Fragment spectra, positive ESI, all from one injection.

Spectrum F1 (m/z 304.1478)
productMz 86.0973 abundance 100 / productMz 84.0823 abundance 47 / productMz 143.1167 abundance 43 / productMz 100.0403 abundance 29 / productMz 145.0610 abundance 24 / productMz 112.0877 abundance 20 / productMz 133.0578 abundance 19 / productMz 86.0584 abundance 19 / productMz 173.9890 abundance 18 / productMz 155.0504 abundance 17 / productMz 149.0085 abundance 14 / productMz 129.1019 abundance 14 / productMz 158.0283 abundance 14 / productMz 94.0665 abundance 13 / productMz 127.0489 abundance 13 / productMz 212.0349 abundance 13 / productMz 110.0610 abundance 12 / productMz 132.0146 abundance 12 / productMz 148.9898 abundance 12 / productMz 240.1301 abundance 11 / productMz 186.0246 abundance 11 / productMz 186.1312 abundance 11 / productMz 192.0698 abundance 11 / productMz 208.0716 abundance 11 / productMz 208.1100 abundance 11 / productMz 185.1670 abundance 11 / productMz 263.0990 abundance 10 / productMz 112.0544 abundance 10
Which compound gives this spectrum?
By mass alone: 86.0973 C5H12N+. Possible markers: 86.0973 (leucine or isoleucine immonium). Eluted at 107 s.

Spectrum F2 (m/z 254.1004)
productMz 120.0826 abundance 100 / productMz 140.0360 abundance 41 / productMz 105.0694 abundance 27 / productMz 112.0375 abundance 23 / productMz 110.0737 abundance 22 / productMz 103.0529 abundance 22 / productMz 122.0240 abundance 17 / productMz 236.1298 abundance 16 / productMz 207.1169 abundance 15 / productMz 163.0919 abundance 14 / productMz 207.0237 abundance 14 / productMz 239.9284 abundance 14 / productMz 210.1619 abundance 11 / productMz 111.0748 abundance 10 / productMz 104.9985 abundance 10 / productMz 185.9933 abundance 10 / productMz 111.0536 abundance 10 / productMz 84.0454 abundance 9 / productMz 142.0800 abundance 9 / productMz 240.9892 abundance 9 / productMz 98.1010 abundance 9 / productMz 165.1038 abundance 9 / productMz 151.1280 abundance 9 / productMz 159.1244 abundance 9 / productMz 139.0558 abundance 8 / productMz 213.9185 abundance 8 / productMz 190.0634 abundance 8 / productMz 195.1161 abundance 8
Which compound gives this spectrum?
By mass alone: 105.0694 C8H9+. Eluted at 107 s.

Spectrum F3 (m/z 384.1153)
productMz 252.0735 abundance 100 id C9H10N5O4+ / productMz 136.0643 abundance 19 / productMz 234.0648 abundance 18 id C11H10N2O4+• / productMz 192.0552 abundance 17 / productMz 188.0556 abundance 16 / productMz 162.0771 abundance 11 id C7H8N5+ / productMz 206.0671 abundance 10 / productMz 236.1320 abundance 10 / productMz 193.0566 abundance 10 id C4H9N4O5+ / productMz 84.0820 abundance 10 / productMz 84.0469 abundance 10 / productMz 129.1029 abundance 9 id C6H13N2O+ / productMz 286.1509 abundance 9 / productMz 288.2201 abundance 8 / productMz 145.0630 abundance 8 / productMz 253.0798 abundance 7 / productMz 118.0894 abundance 7 / productMz 227.1165 abundance 7 / productMz 220.0420 abundance 6 / productMz 257.1722 abundance 6 / productMz 268.1348 abundance 6 / productMz 228.1384 abundance 6 / productMz 113.0726 abundance 6 / productMz 211.1131 abundance 6 / productMz 238.1267 abundance 6 / productMz 213.0850 abundance 6 / productMz 284.1638 abundance 6 / productMz 293.9984 abundance 6
What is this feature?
[M+H]+ of C14H17N5O8; best candidate, uncertain: S-N6-succinyladenosine, O=C(O)CC(Nc1ncnc2c1ncn2C1OC(CO)C(O)C1O)C(=O)O. Estimated probability 0.53. Eluted at 108 s.
Chance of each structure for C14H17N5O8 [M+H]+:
S-N6-succinyladenosine, O=C(O)CC(Nc1ncnc2c1ncn2C1OC(CO)C(O)C1O)C(=O)O (53%)
not listed (47%)

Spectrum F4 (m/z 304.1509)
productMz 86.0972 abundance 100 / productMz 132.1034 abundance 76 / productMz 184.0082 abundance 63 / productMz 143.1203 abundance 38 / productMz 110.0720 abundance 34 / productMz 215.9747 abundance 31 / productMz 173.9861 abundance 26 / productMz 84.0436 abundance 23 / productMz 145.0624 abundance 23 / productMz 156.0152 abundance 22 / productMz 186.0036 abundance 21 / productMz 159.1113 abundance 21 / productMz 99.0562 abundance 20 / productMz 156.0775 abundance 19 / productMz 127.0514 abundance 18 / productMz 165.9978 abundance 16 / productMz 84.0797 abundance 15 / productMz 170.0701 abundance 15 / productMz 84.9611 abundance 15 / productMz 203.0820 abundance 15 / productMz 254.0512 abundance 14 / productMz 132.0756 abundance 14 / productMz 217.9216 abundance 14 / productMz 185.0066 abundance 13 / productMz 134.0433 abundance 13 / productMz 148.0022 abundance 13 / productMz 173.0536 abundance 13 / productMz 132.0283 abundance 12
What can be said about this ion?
Best ion formula, uncertain: C12H22N3O6+. This scan alone may not settle the call. Eluted at 110 s.

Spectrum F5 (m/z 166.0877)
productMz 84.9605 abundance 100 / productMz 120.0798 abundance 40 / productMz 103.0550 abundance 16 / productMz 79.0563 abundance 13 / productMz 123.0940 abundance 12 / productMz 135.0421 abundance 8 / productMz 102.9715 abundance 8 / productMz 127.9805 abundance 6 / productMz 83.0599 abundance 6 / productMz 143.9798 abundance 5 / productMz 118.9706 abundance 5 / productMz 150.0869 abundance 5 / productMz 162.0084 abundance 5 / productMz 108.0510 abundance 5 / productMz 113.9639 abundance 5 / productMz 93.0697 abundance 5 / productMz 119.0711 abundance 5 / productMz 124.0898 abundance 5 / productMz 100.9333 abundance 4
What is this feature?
By mass alone: 103.0550 C8H7+. Eluted at 110 s.

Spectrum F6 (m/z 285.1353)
productMz 110.0729 abundance 100 / productMz 120.0800 abundance 36 id C8H10N+ / productMz 285.1344 abundance 34 id C15H17N4O2+ (precursor) / productMz 84.0804 abundance 32 id C5H10N+ / productMz 212.1160 abundance 31 / productMz 257.1400 abundance 31 id C14H17N4O+ loss of CO / productMz 268.1126 abundance 30 / productMz 112.0882 abundance 19 / productMz 245.8942 abundance 13 / productMz 165.0814 abundance 12 / productMz 166.0859 abundance 12 id C9H12NO2+ / productMz 241.0981 abundance 12 id C14H13N2O2+ loss of CH4N2 / productMz 91.0530 abundance 11 / productMz 147.1151 abundance 11 / productMz 86.0975 abundance 11 / productMz 172.1086 abundance 11 / productMz 164.0781 abundance 11 / productMz 154.1271 abundance 10 / productMz 176.8928 abundance 10 / productMz 183.1471 abundance 10 / productMz 216.9758 abundance 10 / productMz 230.1229 abundance 10 / productMz 231.1181 abundance 10 / productMz 228.1136 abundance 10 id C13H14N3O+ loss of C2H3NO / productMz 268.1792 abundance 10 / productMz 93.0415 abundance 9 / productMz 166.0579 abundance 9 / productMz 178.0938 abundance 9
What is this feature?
C15H17N4O2+; most likely C15H16N4O2 as [M+H]+. No structure assigned. Estimated probability 0.74. Eluted at 111 s.
Chance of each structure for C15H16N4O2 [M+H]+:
CYCLO(-HIS-PHE), O=C1NC(Cc2cnc[nH]2)C(=O)NC1Cc1ccccc1 (43%)
not listed (57%)

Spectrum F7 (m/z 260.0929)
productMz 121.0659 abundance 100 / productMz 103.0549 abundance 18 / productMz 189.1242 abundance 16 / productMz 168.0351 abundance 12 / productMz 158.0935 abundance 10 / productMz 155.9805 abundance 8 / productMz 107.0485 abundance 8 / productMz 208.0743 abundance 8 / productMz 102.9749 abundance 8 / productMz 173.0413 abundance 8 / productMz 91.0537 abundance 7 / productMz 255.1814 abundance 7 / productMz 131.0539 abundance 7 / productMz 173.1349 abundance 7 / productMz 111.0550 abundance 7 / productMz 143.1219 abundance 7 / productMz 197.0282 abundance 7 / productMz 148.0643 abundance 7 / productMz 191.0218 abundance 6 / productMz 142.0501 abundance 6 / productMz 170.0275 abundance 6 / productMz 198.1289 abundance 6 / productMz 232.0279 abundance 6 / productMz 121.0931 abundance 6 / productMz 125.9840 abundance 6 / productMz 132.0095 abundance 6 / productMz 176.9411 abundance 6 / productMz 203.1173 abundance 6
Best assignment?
Best ion formula, uncertain: C14H14NO4+. This scan alone may not settle the call. Eluted at 111 s.

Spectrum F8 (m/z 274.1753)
productMz 129.1031 abundance 100 id C6H13N2O+ / productMz 227.1237 abundance 11 / productMz 225.0763 abundance 10 / productMz 218.1541 abundance 10 / productMz 100.0189 abundance 8 / productMz 111.0728 abundance 8 / productMz 204.0862 abundance 8 / productMz 132.0768 abundance 8 id C4H10N3O2+ / productMz 181.0941 abundance 8 / productMz 246.0757 abundance 8 / productMz 205.8806 abundance 8 / productMz 98.0620 abundance 7 / productMz 136.0710 abundance 7 id C3H10N3O3+ / productMz 231.0788 abundance 7 / productMz 96.0822 abundance 7 / productMz 118.9173 abundance 7 / productMz 130.1027 abundance 7 / productMz 157.1024 abundance 7 / productMz 209.1063 abundance 7 / productMz 212.1454 abundance 7 / productMz 223.0884 abundance 7 / productMz 107.0481 abundance 7 / productMz 158.0918 abundance 6 id C6H12N3O2+ / productMz 270.8395 abundance 6 / productMz 112.0060 abundance 6 / productMz 113.0713 abundance 6 id C5H9N2O+ / productMz 189.9901 abundance 6 / productMz 216.9468 abundance 6
What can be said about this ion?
C12H24N3O4+; most likely C12H23N3O4 as [M+H]+. No structure assigned. This scan alone may not settle the call. Estimated probability 0.71. Eluted at 112 s.

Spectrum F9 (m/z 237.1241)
productMz 120.0815 abundance 100 id C8H10N+ / productMz 121.0840 abundance 19 / productMz 166.0884 abundance 19 / productMz 201.9252 abundance 10 / productMz 132.0810 abundance 9 id C9H10N+ / productMz 91.0572 abundance 8 / productMz 84.9596 abundance 8 / productMz 211.0612 abundance 6 / productMz 79.0588 abundance 6 / productMz 97.9725 abundance 6 / productMz 193.0944 abundance 6 / productMz 147.0717 abundance 6 / productMz 217.9563 abundance 6 / productMz 126.0602 abundance 6 / productMz 175.1192 abundance 6 / productMz 199.9926 abundance 6 / productMz 170.0778 abundance 5 / productMz 94.0619 abundance 5 / productMz 97.0274 abundance 5 / productMz 132.9031 abundance 5 / productMz 148.1116 abundance 5 id C10H14N+ loss of C2H3NO3 / productMz 118.9363 abundance 5 / productMz 177.1472 abundance 5 / productMz 84.0827 abundance 5 / productMz 104.0612 abundance 5 / productMz 146.0592 abundance 5 id C9H8NO+ loss of C3H9NO2 / productMz 149.9876 abundance 5 / productMz 224.0782 abundance 5
What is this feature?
C12H17N2O3+; most likely C12H16N2O3 as [M+H]+. No structure assigned. Estimated probability 0.76. Eluted at 114 s.
Chance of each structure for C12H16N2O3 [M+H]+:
beta-Ala-Phe, NCCC(=O)NC(Cc1ccccc1)C(=O)O (20%)
Ala-phe, CC(N)C(=O)NC(Cc1ccccc1)C(=O)O (7%)
not listed (73%)

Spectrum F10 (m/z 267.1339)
productMz 211.1439 abundance 100 id C11H19N2O2+ loss of C2O2 / productMz 120.0821 abundance 59 / productMz 183.1490 abundance 24 id C10H19N2O+ loss of C3O3 / productMz 166.1245 abundance 23 / productMz 98.0602 abundance 17 id C5H8NO+ / productMz 113.1079 abundance 16 id C6H13N2+ / productMz 166.0868 abundance 15 id C9H12NO2+ / productMz 136.0614 abundance 13 id C4H10NO4+ / productMz 162.0543 abundance 11 id C9H8NO2+ / productMz 85.0330 abundance 11 / productMz 96.0820 abundance 11 / productMz 128.0356 abundance 11 / productMz 75.0682 abundance 10 / productMz 141.1006 abundance 10 / productMz 242.0939 abundance 10 / productMz 146.0594 abundance 10 id C9H8NO+ / productMz 184.0743 abundance 10 / productMz 190.9634 abundance 10 / productMz 147.1136 abundance 9 id C6H15N2O2+ / productMz 115.0078 abundance 9 / productMz 173.0937 abundance 9 / productMz 196.0896 abundance 9 / productMz 156.0936 abundance 9 / productMz 172.9489 abundance 9 / productMz 235.1212 abundance 9 / productMz 109.0764 abundance 8 id C6H9N2+ / productMz 179.1198 abundance 8 / productMz 188.0726 abundance 8
Best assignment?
C13H19N2O4+; most likely C13H18N2O4 as [M+H]+. No structure assigned. This scan alone may not settle the call. Estimated probability 0.89. Eluted at 118 s.

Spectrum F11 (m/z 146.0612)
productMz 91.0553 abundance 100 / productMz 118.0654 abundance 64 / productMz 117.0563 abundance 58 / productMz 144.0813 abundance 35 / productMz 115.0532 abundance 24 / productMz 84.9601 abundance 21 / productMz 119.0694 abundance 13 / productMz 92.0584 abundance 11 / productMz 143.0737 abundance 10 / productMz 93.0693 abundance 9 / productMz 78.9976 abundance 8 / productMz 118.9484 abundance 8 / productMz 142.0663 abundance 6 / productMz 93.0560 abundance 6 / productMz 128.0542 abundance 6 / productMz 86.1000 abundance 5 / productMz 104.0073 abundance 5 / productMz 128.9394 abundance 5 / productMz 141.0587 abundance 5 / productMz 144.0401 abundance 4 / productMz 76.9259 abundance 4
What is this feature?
Mass differences fit CO to 118.0654. By mass alone: 118.0654 C8H8N+. Eluted at 118 s.

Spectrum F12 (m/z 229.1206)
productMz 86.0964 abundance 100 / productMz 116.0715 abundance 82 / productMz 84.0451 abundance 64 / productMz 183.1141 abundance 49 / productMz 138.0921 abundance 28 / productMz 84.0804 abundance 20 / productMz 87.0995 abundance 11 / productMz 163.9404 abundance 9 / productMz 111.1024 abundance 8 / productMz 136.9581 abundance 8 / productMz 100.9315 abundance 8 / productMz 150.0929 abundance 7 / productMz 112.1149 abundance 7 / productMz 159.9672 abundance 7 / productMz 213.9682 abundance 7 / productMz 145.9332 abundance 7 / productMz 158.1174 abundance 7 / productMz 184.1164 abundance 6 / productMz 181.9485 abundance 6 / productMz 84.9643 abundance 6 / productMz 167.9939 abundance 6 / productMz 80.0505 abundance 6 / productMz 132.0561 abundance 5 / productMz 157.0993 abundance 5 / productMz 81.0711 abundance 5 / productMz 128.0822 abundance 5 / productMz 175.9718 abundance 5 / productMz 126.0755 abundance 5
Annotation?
Mass differences fit CH2O2 to 183.1141. By mass alone: 138.0921 C8H12NO+, 116.0715 C5H10NO2+, 86.0964 C5H12N+, 84.0804 C5H10N+, 84.0451 C4H6NO+. Possible markers: 86.0964 (leucine or isoleucine immonium), 84.0804 (lysine or pipecolate immonium), 84.0451 (glutamate or glutamine fragment). Eluted at 120 s.

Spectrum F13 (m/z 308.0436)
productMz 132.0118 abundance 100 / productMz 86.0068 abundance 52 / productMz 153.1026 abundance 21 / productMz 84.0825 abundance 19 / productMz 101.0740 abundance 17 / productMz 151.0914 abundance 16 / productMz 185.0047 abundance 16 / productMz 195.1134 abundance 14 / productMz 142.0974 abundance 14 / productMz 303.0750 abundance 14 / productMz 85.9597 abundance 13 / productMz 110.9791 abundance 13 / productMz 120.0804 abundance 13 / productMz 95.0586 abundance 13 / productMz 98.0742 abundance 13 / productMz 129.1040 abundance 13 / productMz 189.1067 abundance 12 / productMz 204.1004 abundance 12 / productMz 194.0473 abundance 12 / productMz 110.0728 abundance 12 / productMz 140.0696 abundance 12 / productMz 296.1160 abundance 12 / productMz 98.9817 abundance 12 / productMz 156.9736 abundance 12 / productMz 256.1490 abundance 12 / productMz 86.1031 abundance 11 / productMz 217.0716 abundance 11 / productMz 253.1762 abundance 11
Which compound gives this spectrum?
Mass differences fit C6H8O6 to 132.0118. By mass alone: 120.0804 C8H10N+. Eluted at 124 s.

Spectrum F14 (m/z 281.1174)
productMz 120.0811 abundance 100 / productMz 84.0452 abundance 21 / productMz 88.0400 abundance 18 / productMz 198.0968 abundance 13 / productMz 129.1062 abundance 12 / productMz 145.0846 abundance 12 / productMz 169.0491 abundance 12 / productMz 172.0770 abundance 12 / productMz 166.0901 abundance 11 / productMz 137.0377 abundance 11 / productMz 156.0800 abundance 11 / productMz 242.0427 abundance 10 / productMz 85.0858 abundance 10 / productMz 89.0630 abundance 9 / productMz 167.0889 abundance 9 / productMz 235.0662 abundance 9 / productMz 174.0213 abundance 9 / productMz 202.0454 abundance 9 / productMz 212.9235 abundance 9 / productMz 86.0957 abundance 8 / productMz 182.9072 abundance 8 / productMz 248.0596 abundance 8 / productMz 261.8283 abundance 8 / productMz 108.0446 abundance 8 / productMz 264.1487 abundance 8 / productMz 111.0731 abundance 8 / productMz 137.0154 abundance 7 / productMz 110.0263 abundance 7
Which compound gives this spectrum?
By mass alone: 156.0800 C11H10N+, 120.0811 C8H10N+, 108.0446 C6H6NO+, 88.0400 C3H6NO2+, 86.0957 C5H12N+, 84.0452 C4H6NO+. Possible markers: 120.0811 (phenylalanine immonium), 84.0452 (glutamate or glutamine fragment). Eluted at 125 s.

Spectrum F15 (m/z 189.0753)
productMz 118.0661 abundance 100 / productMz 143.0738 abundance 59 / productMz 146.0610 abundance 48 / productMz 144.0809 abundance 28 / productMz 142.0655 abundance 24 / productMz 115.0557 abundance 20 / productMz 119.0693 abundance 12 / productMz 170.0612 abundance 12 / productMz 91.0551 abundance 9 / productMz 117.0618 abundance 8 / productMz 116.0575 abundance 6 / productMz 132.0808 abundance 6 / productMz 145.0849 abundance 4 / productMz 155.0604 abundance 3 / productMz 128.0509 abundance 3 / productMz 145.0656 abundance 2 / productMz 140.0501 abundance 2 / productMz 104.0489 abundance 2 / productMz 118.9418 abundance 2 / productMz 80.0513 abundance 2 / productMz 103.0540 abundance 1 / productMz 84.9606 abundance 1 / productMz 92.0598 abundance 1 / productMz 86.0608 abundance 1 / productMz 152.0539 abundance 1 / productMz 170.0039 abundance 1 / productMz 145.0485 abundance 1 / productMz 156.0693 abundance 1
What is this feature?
By mass alone: 91.0551 C7H7+. Eluted at 126 s.

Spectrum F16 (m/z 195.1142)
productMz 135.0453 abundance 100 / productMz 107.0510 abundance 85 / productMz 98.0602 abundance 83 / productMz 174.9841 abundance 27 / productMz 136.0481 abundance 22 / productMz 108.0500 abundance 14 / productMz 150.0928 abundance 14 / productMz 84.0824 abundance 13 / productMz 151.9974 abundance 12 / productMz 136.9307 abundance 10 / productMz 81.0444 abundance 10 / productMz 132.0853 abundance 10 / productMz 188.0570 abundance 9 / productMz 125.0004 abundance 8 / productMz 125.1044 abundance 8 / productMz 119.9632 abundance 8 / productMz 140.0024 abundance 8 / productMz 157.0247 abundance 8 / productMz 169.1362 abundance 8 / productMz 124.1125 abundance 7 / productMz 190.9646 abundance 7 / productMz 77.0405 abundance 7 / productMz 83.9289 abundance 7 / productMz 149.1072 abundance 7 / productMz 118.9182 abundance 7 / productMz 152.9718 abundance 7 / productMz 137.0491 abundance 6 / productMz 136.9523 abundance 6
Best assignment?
Ion formula C10H15N2O2+; adduct and structure open. This scan alone may not settle the call. Eluted at 129 s.

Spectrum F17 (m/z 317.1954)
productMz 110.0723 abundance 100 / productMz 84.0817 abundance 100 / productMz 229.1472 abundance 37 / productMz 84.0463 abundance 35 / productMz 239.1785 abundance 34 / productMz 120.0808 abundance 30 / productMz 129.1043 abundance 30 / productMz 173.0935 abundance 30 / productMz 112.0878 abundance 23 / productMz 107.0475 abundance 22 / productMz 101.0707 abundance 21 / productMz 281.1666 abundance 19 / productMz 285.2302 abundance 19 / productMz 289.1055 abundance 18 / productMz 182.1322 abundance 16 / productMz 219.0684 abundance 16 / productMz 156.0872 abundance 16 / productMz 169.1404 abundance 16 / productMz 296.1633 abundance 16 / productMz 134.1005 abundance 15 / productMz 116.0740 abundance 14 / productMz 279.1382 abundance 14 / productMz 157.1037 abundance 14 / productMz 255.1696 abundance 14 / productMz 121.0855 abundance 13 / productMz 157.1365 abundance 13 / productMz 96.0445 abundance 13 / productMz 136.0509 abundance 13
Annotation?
By mass alone: 120.0808 C8H10N+, 101.0707 C4H9N2O+, 84.0817 C5H10N+. Possible markers: 120.0808 (phenylalanine immonium), 84.0817 (lysine or pipecolate immonium). Eluted at 132 s.

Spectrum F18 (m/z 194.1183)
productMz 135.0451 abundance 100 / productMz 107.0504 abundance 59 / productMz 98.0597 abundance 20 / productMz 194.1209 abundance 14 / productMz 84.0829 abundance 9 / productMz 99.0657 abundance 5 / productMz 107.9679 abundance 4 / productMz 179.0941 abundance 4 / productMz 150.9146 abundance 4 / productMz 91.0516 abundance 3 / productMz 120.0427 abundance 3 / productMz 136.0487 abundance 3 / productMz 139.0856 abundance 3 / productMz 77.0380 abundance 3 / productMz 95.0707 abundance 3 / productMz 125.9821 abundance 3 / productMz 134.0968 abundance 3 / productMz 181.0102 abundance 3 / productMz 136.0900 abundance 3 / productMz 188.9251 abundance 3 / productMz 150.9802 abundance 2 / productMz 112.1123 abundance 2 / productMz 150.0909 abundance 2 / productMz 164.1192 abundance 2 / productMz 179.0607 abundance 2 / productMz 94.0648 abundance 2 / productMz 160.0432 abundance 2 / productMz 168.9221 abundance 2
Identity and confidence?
Ion formula C11H16NO2+; adduct and structure open. This scan alone may not settle the call. Eluted at 134 s.

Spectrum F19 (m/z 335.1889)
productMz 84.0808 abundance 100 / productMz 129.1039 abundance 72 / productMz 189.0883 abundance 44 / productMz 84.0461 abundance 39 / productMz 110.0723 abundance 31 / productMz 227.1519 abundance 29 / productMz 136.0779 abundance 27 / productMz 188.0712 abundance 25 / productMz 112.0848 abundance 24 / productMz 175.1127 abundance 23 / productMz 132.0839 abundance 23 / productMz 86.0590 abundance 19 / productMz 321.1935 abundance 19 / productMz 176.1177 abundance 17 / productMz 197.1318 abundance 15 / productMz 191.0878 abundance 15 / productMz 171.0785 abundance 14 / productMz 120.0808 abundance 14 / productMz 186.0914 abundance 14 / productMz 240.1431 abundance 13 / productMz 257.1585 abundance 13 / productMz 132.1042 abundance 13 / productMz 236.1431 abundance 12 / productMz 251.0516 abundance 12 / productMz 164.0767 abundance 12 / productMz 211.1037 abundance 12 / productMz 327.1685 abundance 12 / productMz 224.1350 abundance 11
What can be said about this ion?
By mass alone: 120.0808 C8H10N+, 84.0808 C5H10N+. Possible markers: 84.0808 (lysine or pipecolate immonium). Eluted at 134 s.

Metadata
Instrument: maXis
Medium: fecal culture medium with bile salts
Time: 72 h anaerobic incubation
Run type: medium control
Strain: Bifidobacterium longum subsp. longum 44B
Extract: methanol
Method: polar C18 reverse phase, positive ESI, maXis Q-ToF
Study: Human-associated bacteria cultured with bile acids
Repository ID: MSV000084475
